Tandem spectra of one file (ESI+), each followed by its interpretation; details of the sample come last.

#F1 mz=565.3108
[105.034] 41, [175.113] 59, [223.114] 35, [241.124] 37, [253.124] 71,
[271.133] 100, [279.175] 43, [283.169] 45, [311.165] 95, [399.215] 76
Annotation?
Tentative formulas, best first: C34H45O7+ 0.13. Elutes at 137 s.

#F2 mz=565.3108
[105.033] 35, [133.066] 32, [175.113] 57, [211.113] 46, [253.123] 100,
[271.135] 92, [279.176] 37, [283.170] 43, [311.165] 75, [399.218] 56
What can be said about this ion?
Tentative formulas, best first: C34H45O7+ 0.13. Elutes at 140 s.

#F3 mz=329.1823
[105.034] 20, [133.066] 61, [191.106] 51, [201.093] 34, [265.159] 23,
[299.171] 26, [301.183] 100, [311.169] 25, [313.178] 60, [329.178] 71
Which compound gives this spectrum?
Neutral losses: H2O to 311.169, CH2O to 299.171. Elutes at 138 s.

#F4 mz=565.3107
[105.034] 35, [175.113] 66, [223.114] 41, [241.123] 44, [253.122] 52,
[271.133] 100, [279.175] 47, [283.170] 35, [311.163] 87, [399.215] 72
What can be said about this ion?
Tentative formulas, best first: C34H45O7+ 0.09. Elutes at 129 s.

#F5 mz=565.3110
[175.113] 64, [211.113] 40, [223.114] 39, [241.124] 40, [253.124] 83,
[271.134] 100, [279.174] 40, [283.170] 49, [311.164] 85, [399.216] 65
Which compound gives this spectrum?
Tentative formulas, best first: C34H45O7+ 0.14. Elutes at 139 s.

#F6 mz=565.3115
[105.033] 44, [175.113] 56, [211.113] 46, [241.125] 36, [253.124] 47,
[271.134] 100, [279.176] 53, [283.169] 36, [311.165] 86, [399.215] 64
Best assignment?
Tentative formulas, best first: C34H45O7+ 0.13. Elutes at 127 s.

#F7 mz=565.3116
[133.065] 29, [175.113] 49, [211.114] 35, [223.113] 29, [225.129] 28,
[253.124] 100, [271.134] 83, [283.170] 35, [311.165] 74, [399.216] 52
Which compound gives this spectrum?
Tentative formulas, best first: C34H45O7+ 0.15. Elutes at 141 s.

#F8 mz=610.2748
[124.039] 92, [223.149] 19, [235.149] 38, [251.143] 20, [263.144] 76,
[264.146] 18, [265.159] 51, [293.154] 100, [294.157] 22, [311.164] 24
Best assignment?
Tentative formulas, best first: C26H44NO15+ 0.12. Elutes at 131 s.

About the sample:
Source: Euphorbia myrsinites
Acquired on: Maxis II q-TOF
Preparation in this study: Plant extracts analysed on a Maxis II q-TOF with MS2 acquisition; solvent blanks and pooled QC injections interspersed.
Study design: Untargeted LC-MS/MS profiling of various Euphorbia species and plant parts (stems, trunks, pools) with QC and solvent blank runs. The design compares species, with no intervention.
Sample: material: stem
Title: Various plant parts
Keywords: Euphorbia, LC-MS
Accession: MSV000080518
